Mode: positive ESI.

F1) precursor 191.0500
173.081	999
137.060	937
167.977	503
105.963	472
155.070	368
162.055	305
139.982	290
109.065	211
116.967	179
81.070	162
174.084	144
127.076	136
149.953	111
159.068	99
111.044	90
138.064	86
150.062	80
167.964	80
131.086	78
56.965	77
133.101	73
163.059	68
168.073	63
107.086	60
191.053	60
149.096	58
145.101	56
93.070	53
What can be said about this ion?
Formula: undetermined. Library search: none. Retention 1.4 min.

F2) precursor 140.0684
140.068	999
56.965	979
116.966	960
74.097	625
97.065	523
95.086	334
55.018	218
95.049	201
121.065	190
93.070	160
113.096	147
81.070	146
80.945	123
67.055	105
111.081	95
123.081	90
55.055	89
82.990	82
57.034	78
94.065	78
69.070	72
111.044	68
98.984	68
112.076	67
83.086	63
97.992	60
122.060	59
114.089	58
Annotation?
Ion formula probably C5H11NNaO2+. This spectrum alone may not be enough to confirm it. Some main peaks are unassigned, so the spectrum may be mixed. Retention 1.7 min.

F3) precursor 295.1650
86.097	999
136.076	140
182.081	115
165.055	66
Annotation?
Tentatively H-Leu-Tyr-OH, CC(C)CC(N)C(=O)NC(Cc1ccc(O)cc1)C(=O)O or a related isomer (C15H22N2O4, [M+H]+). Class: Carboxylic acids and derivatives. Retention 1.5 min.
Peaks: 86.097 C5H12N+; 136.076 C8H10NO+ (loss of C7H13NO3); 165.055 C9H9O3+ (loss of C6H14N2O); 182.081 C9H12NO3+ (loss of C6H11NO)
Ranked candidates for C15H22N2O4 [M+H]+: 0.65 H-Leu-Tyr-OH, CC(C)CC(N)C(=O)NC(Cc1ccc(O)cc1)C(=O)O; 0.11 Ile-Tyr, CCC(C)C(N)C(=O)NC(Cc1ccc(O)cc1)C(=O)O; 0.24 other

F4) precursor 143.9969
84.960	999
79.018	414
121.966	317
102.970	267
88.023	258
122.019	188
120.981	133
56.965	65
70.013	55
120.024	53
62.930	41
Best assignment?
Likely inorganic or metal-containing ion. Retention 1.5 min.

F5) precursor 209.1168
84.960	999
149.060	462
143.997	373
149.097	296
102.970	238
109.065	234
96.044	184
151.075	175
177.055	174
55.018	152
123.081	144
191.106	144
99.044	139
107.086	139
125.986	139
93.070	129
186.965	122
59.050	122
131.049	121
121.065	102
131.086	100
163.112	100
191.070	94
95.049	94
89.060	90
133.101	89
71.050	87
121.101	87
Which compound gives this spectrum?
Ion formula probably C12H17O3+. Retention 1.4 min.
Peaks: 55.018 C3H3O+ (loss of C9H14O2); 59.050 C3H7O+ (loss of C9H10O2); 71.050 C4H7O+ (loss of C8H10O2); 93.070 C7H9+ (loss of C5H8O3); 95.049 C6H7O+ (loss of C6H10O2); 99.044 C5H7O2+ (loss of C7H10O); 107.086 C8H11+ (loss of C4H6O3); 109.065 C7H9O+ (loss of C5H8O2); 121.065 C8H9O+ (loss of C4H8O2); 123.081 C8H11O+ (loss of C4H6O2); 131.049 C9H7O+ (loss of C3H10O2); 131.086 C10H11+ (loss of C2H6O3); 149.060 C9H9O2+ (loss of C3H8O); 149.097 C10H13O+ (loss of C2H4O2); 151.075 C9H11O2+ (loss of C3H6O); 163.112 C11H15O+ (loss of CH2O2); 191.106 C12H15O2+ (loss of H2O)

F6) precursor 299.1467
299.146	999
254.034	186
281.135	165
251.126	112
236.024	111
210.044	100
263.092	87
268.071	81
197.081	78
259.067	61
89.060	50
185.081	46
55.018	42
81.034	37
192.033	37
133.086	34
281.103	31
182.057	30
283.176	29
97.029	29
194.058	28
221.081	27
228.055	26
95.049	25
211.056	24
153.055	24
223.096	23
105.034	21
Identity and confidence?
Ion formula C13H24NaO6+; adduct and structure open. A better scan would help confirm this. Retention 1.7 min.

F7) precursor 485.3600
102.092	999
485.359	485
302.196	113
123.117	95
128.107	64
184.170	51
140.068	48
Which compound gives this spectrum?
Likely CC1(C)CC(OC(=O)CCC(=O)OC2CC(C)(C)N(CCO)C(C)(C)C2)CC(C)(C)N1CCO (C26H48N2O6, [M+H]+). Class: Piperidines. Retention 1.6 min.
Peaks: 102.092 C5H12NO+; 123.117 C9H15+; 128.107 C7H14NO+; 184.170 C11H22NO+ from *C1CC(C)(C)N(CCO)C(C)(C)C1; 302.196 C15H28NO5+ from *OC(=O)CCC(=O)OC1CC(C)(C)N(CCO)C(C)(C)C1; 485.359 C26H49N2O6+ precursor
Ranked candidates for C26H48N2O6 [M+H]+: 0.72 CC1(C)CC(OC(=O)CCC(=O)OC2CC(C)(C)N(CCO)C(C)(C)C2)CC(C)(C)N1CCO; 0.04 CCON1C(C)(C)CC(OC(=O)CCC(=O)OC2CC(C)(C)N(OCC)C(C)(C)C2)CC1(C)C; 0.24 other

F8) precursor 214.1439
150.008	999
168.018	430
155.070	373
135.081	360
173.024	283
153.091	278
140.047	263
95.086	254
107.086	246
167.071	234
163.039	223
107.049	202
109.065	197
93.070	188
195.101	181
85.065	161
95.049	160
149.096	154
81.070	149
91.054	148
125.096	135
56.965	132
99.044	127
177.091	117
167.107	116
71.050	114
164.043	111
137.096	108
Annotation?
Ion C11H20NO3+, likely [M+NH4]+ of C11H16O3; structure open. Retention 1.7 min.
Peaks: 71.050 C4H7O+ (loss of C7H13NO2); 81.070 C6H9+ (loss of C5H11NO3); 85.065 C5H9O+ (loss of C6H11NO2); 91.054 C7H7+ (loss of C4H13NO3); 93.070 C7H9+ (loss of C4H11NO3); 95.049 C6H7O+ (loss of C5H13NO2); 95.086 C7H11+ (loss of C4H9NO3); 99.044 C5H7O2+ (loss of C6H13NO); 107.049 C7H7O+ (loss of C4H13NO2); 107.086 C8H11+ (loss of C3H9NO3); 109.065 C7H9O+ (loss of C4H11NO2); 125.096 C8H13O+ (loss of C3H7NO2); 135.081 C9H11O+ (loss of C2H9NO2); 137.096 C9H13O+ (loss of C2H7NO2); 140.047 C7H8O3+•; 149.096 C10H13O+ (loss of CH7NO2); 153.091 C9H13O2+ (loss of C2H7NO); 155.070 C8H11O3+ (loss of C3H9N); 167.107 C10H15O2+ (loss of CH5NO)

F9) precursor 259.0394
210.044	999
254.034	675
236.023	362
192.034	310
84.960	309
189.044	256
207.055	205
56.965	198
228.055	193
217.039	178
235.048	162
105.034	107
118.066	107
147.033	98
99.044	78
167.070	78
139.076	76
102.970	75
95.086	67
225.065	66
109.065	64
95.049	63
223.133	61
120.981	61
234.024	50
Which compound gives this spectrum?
Small ions: 118.066 C8H8N+, 95.086 C7H11+, 95.049 C6H7O+. Formula: undetermined. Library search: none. Retention 1.6 min.

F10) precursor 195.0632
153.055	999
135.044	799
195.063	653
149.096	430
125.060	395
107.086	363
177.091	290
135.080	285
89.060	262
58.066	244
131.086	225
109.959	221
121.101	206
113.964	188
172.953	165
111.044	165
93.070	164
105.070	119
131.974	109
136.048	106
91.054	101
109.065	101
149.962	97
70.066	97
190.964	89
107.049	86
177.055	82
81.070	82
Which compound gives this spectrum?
Ion C8H12NaO4+, likely [M+Na]+ of C8H12O4; structure open. This ion alone may not settle the call. Retention 1.4 min.
Peaks: 81.070 C6H9+ (loss of C2H3NaO4); 89.060 C4H9O2+ (loss of C4H3NaO2); 91.054 C7H7+ (loss of CH5NaO4); 93.070 C7H9+ (loss of CH3NaO4); 107.049 C7H7O+ (loss of CH5NaO3); 109.065 C7H9O+ (loss of CH3NaO3); 111.044 C6H7O2+ (loss of C2H5NaO2); 125.060 C7H9O2+ (loss of CH3NaO2); 135.044 C8H7O2+ (loss of H5NaO2); 153.055 C8H9O3+ (loss of H3NaO); 195.063 C8H12NaO4+ precursor

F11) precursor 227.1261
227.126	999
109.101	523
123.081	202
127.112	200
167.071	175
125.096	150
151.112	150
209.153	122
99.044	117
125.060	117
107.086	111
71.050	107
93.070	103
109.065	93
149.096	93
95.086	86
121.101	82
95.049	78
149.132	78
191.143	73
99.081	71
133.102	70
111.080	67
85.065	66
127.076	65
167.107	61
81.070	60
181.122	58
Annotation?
Small ions: 149.132 C11H17+, 125.060 C7H9O2+, 123.081 C8H11O+, 109.101 C8H13+, 107.086 C8H11+, 99.081 C6H11O+, 95.086 C7H11+, 95.049 C6H7O+, 93.070 C7H9+, 85.065 C5H9O+, 81.070 C6H9+, 71.050 C4H7O+. Formula: undetermined. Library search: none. Retention 1.7 min.

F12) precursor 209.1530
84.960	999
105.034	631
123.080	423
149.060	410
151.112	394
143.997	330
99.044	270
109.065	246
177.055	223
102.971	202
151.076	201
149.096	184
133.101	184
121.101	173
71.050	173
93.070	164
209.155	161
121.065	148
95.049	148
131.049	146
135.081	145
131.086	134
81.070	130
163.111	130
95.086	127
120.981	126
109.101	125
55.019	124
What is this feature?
Ion C13H21O2+, likely [M+H]+ of C13H20O2; structure open. Retention 1.6 min.
Peaks: 55.019 C3H3O+ (loss of C10H18O); 71.050 C4H7O+ (loss of C9H14O); 81.070 C6H9+ (loss of C7H12O2); 93.070 C7H9+ (loss of C6H12O2); 95.049 C6H7O+ (loss of C7H14O); 95.086 C7H11+ (loss of C6H10O2); 99.044 C5H7O2+ (loss of C8H14); 105.034 C7H5O+ (loss of C6H16O); 109.065 C7H9O+ (loss of C6H12O); 109.101 C8H13+ (loss of C5H8O2); 121.065 C8H9O+ (loss of C5H12O); 123.080 C8H11O+ (loss of C5H10O); 131.086 C10H11+ (loss of C3H10O2); 135.081 C9H11O+ (loss of C4H10O); 149.096 C10H13O+ (loss of C3H8O); 151.076 C9H11O2+ (loss of C4H10); 151.112 C10H15O+ (loss of C3H6O); 163.111 C11H15O+ (loss of C2H6O); 209.155 C13H21O2+ precursor

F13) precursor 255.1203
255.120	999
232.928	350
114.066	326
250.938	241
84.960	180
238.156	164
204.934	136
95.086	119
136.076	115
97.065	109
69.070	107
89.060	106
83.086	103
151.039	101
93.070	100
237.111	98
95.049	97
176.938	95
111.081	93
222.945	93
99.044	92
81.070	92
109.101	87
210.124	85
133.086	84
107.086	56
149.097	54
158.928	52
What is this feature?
Ion formula probably C11H20NaO5+. A better scan would help confirm this. Retention 1.5 min.

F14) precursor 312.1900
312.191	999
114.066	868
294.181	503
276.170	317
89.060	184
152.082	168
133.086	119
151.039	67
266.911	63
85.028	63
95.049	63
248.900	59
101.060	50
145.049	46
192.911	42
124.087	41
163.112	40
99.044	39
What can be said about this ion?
Losses from the precursor: H2O to 294.181, 2 H2O to 276.170. Tentative formulas, best first: C15H26N3O4+ 0.78. The first would be C15H25N3O4 as [M+H]+. Assuming C15H26N3O4+: main product ions: 294.181 C15H24N3O3+, 276.170 C15H22N3O2+, 163.112 C11H15O+, 152.082 C7H10N3O+, 151.039 C8H7O3+, 145.049 C6H9O4+, 124.087 C6H10N3+, 114.066 C4H8N3O+, 101.060 C5H9O2+, 99.044 C5H7O2+, 95.049 C6H7O+, 85.028 C4H5O2+. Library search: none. Retention 1.5 min.

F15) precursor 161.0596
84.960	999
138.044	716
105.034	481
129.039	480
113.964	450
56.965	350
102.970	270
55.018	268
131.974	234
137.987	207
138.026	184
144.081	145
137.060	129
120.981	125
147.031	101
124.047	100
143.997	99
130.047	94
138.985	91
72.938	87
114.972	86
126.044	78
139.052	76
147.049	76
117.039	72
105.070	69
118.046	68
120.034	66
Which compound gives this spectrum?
Ion formula probably C10H9O2+. This ion alone may not settle the call. Some main peaks are unassigned, so the spectrum may be mixed. Retention 1.5 min.

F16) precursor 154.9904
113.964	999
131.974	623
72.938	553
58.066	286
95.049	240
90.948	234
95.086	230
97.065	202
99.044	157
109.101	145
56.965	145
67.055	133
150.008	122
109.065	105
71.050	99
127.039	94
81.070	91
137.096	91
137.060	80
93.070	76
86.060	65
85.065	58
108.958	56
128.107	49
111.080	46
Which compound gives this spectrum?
Likely iron adduct ion: FeC4H7N2O+. Retention 1.6 min.

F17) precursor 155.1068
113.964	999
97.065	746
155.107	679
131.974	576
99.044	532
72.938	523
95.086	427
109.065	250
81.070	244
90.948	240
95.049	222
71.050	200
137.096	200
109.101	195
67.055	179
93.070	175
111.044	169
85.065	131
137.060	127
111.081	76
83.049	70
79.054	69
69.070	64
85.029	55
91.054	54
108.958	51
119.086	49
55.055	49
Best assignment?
Ion formula C9H15O2+; adduct and structure open. Possibly formed in the source. Retention 1.5 min.
Peaks: 55.055 C4H7+ (loss of C5H8O2); 67.055 C5H7+ (loss of C4H8O2); 69.070 C5H9+ (loss of C4H6O2); 71.050 C4H7O+ (loss of C5H8O); 79.054 C6H7+ (loss of C3H8O2); 81.070 C6H9+ (loss of C3H6O2); 83.049 C5H7O+ (loss of C4H8O); 85.029 C4H5O2+ (loss of C5H10); 85.065 C5H9O+ (loss of C4H6O); 91.054 C7H7+ (loss of C2H8O2); 93.070 C7H9+ (loss of C2H6O2); 95.049 C6H7O+ (loss of C3H8O); 95.086 C7H11+ (loss of C2H4O2); 97.065 C6H9O+ (loss of C3H6O); 99.044 C5H7O2+ (loss of C4H8); 109.065 C7H9O+ (loss of C2H6O); 109.101 C8H13+ (loss of CH2O2); 111.044 C6H7O2+ (loss of C3H8); 111.081 C7H11O+ (loss of C2H4O); 119.086 C9H11+ (loss of 2 H2O); 137.096 C9H13O+ (loss of H2O); 155.107 C9H15O2+ precursor

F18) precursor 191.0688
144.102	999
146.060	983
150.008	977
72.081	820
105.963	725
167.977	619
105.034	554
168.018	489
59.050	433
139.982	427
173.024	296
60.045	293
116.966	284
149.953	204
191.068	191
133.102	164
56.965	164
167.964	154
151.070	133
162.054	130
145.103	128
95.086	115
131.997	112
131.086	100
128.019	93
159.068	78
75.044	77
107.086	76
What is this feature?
Ion formula probably C9H12NaO3+. A better scan would help confirm this. Some main peaks are unassigned, so the spectrum may be mixed. Retention 1.6 min.

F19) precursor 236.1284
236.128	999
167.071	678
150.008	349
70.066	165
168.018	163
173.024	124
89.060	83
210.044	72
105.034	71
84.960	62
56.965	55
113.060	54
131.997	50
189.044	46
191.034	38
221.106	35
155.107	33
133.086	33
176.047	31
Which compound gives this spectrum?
Ion formula probably C13H18NO3+. A better scan would help confirm this. Retention 1.6 min.
Peaks: 70.066 C4H8N+ (loss of C9H10O3); 105.034 C7H5O+ (loss of C6H13NO2); 113.060 C6H9O2+ (loss of C7H9NO); 155.107 C9H15O2+ (loss of C4H3NO); 167.071 C9H11O3+ (loss of C4H7N); 236.128 C13H18NO3+ precursor

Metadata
Sample origin: Homo sapiens
Mass spectrometer: Q Exactive
Extract: ethanol-water (9:1)
Method: C18 positive ESI, Q Exactive
Material: vagina
Clinical group: healthy
Dataset: Amerindians UrbanizationGradient
